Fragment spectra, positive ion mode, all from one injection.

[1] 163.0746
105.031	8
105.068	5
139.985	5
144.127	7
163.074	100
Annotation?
Best ion formula, uncertain: C10H11O2+. May be an in-source fragment. RT 55 s.

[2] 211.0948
105.034	27 = C7H5O+ benzoyl
106.035	4
117.008	5
133.055	4
133.087	6
148.987	6
149.061	100 = C9H9O2+ (piece *CCOC(=O)c1ccccc1)
150.036	3
150.068	15
151.066	6
154.103	4
170.913	5
171.064	4
193.085	3
195.088	8
195.123	9
205.032	4
Best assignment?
Likely 2-(2-Hydroxyethoxy)ethyl benzoate, O=C(OCCOCCO)c1ccccc1 (C11H14O4, [M+H]+). Class: Benzene and substituted derivatives. Confidence 0.73. RT 54 s.
Structure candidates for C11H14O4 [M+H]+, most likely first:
2-(2-Hydroxyethoxy)ethyl benzoate, O=C(OCCOCCO)c1ccccc1 0.73
other 0.27

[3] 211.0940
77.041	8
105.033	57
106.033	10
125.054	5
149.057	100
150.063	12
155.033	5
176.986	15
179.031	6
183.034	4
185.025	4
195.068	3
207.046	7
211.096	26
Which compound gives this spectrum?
Ion formula C11H15O4+; adduct and structure open. This scan alone may not settle the call. Much of the strong signal is not assigned to this ion. RT 65 s.

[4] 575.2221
187.004	7
229.016	4
233.046	6 = C12H9O5+
233.078	16 = C11H14NaO4+
234.066	4
249.086	4 = C15H14NaO2+
261.037	3
261.110	27
261.162	8
263.109	6
307.097	5
325.145	3
326.824	3
329.189	4
331.209	4
335.170	4
336.732	3
337.102	50 = C18H18NaO5+
337.979	3
338.056	4
338.093	10
339.114	7
340.239	3
357.200	2
365.133	100 = C20H22NaO5+
366.133	22
367.139	4
368.081	4
418.222	3
451.037	3
521.248	3
Annotation?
C31H36NaO9+; most likely C31H36O9 as [M+Na]+. No structure assigned. Confidence 0.75. RT 61 s.

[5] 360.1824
105.035	8 = C7H5O+
106.020	5
106.036	10
163.075	100 = C10H11O2+
164.081	11
179.083	7
190.963	4
237.057	5
242.942	5
263.250	3
282.063	7
312.920	5
343.147	4
Which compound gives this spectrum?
[M+NH4]+ of C20H22O5; probably Di(propylene glycol) dibenzoate, CC(COCC(C)OC(=O)c1ccccc1)OC(=O)c1ccccc1 or a near isomer. Class: Benzene and substituted derivatives. This scan alone may not settle the call. Confidence 0.79. RT 54 s.
Structure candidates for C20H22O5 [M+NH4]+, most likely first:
Di(propylene glycol) dibenzoate, CC(COCC(C)OC(=O)c1ccccc1)OC(=O)c1ccccc1 0.46
2-(2-benzoyloxypropoxy)propyl benzoate, CC(COC(=O)c1ccccc1)OCC(C)OC(=O)c1ccccc1 0.19
2-(1-benzoyloxypropan-2-yloxy)propyl benzoate, CC(COC(=O)c1ccccc1)OC(C)COC(=O)c1ccccc1 0.09
3-(3-benzoyloxypropoxy)propyl benzoate, O=C(OCCCOCCCOC(=O)c1ccccc1)c1ccccc1 0.08
other 0.18

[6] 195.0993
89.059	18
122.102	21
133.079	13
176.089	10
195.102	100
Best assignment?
Best ion formula, uncertain: C11H15O3+. This scan alone may not settle the call. RT 58 s.

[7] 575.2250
185.014	6
201.985	6
212.980	4
232.880	4
233.077	23 = C11H14NaO4+
234.087	6
247.055	6
261.103	35
262.120	18
262.219	3
324.902	5
333.029	2
337.039	4
337.105	41
338.071	6
338.112	12
339.117	6 = C18H20NaO5+
340.133	2
347.148	5
365.067	3
365.134	100 = C20H22NaO5+
366.067	6
366.144	32
367.119	4
369.161	2
374.158	5
399.059	5
419.065	2
454.294	5
471.069	4
487.065	2
531.197	5
540.189	4
572.159	3
Best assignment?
C31H36NaO9+; most likely C31H36O9 as [M+Na]+. No structure assigned. Confidence 0.75. RT 60 s.

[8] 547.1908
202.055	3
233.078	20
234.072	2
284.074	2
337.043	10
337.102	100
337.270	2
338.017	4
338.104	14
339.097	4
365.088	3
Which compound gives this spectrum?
Ranked ion formulas (unconfirmed): C26H31N2O11+ 0.11. RT 54 s.

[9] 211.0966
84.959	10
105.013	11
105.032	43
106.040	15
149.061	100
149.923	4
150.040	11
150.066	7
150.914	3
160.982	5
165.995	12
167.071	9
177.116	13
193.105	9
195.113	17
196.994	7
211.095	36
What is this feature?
Ion formula C11H15O4+; adduct and structure open. This scan alone may not settle the call. RT 55 s.

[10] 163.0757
105.015	15
105.035	70 = C7H5O+ (C3H6O lost)
145.079	12
163.075	100 = precursor
What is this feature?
Best ion formula, uncertain: C10H11O2+. May be an in-source fragment. Confidence 0.62. RT 57 s.

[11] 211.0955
105.037	27
123.117	6 = C9H15+ (C2O4 lost)
149.062	100 = C9H9O2+ (piece *CCOC(=O)c1ccccc1)
150.061	6
151.059	5
153.052	7
165.049	6
169.112	6
178.990	8
195.121	8
What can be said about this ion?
Likely 2-(2-Hydroxyethoxy)ethyl benzoate, O=C(OCCOCCO)c1ccccc1 (C11H14O4, [M+H]+). This scan alone may not settle the call. Confidence 0.74. RT 51 s.
Structure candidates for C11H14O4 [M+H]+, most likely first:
2-(2-Hydroxyethoxy)ethyl benzoate, O=C(OCCOCCO)c1ccccc1 0.74
other 0.26

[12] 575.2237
205.020	3
233.075	22
259.105	8 = C8H19O9+
261.051	4 = C15H10NaO3+
261.113	24 = C15H17O4+
262.118	9
264.999	7
314.076	8
337.085	29 = C21H14NaO3+
337.107	36
338.112	37
339.229	7
340.230	7
343.079	4
343.192	6
357.249	9
363.099	5
364.346	4
365.065	5
365.136	100
365.876	4
366.140	17
367.105	3
367.140	4
368.010	5
379.008	4
533.039	7
533.073	5
Annotation?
C31H36NaO9+; most likely C31H36O9 as [M+Na]+. No structure assigned. This scan alone may not settle the call. Confidence 0.74. RT 59 s.

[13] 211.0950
105.002	9
105.035	48 = C7H5O+ benzoyl
133.094	8
140.071	5
149.002	8
149.061	100 = C9H9O2+ (piece *CCOC(=O)c1ccccc1)
150.064	12
160.985	4
195.100	4
195.124	13
211.092	15
What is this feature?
Likely 2-(2-Hydroxyethoxy)ethyl benzoate, O=C(OCCOCCO)c1ccccc1 (C11H14O4, [M+H]+). This scan alone may not settle the call. Confidence 0.77. RT 57 s.
Structure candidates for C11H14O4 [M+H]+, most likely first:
2-(2-Hydroxyethoxy)ethyl benzoate, O=C(OCCOCCO)c1ccccc1 0.77
other 0.23

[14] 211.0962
91.093	7
95.077	6
105.008	5
105.033	8 = C7H5O+ benzoyl
110.104	4
124.048	4
149.060	100 = C9H9O2+ (piece *CCOC(=O)c1ccccc1)
150.059	13
166.027	4
169.021	4
169.087	4
175.146	3
183.020	4
195.104	6
195.123	10
211.094	16
What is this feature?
Likely 2-(2-Hydroxyethoxy)ethyl benzoate, O=C(OCCOCCO)c1ccccc1 (C11H14O4, [M+H]+). This scan alone may not settle the call. Confidence 0.77. RT 53 s.
Structure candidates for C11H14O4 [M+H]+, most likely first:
2-(2-Hydroxyethoxy)ethyl benzoate, O=C(OCCOCCO)c1ccccc1 0.77
other 0.23

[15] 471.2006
130.102	6
233.077	4
261.110	21
262.100	5
289.150	6
291.075	5
296.991	3
337.054	14
337.106	100 = C18H18NaO5+
338.073	5
338.112	25
343.140	6
353.188	4
367.027	4
375.106	5
377.855	2
425.309	6
427.115	6
469.270	5
What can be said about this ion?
C24H32NaO8+; most likely C24H32O8 as [M+Na]+. No structure assigned. This scan alone may not settle the call. Confidence 0.74. RT 59 s.

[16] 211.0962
105.036	52
139.999	10
141.087	8
143.988	10
149.061	100 = C9H9O2+ (piece *CCOC(=O)c1ccccc1)
150.067	11
151.177	2
193.092	3
195.124	20
205.015	7
211.095	41 = precursor
What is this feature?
Likely 2-(2-Hydroxyethoxy)ethyl benzoate, O=C(OCCOCCO)c1ccccc1 (C11H14O4, [M+H]+). This scan alone may not settle the call. Confidence 0.77. RT 50 s.
Structure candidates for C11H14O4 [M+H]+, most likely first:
2-(2-Hydroxyethoxy)ethyl benzoate, O=C(OCCOCCO)c1ccccc1 0.77
other 0.23

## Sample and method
Source: Homo sapiens
MS platform: maXis
Extract: 80% methanol
Clinical group: deceased
Method: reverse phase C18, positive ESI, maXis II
Treatment: decomposition of donor body outdoors
Material: skin swab
Data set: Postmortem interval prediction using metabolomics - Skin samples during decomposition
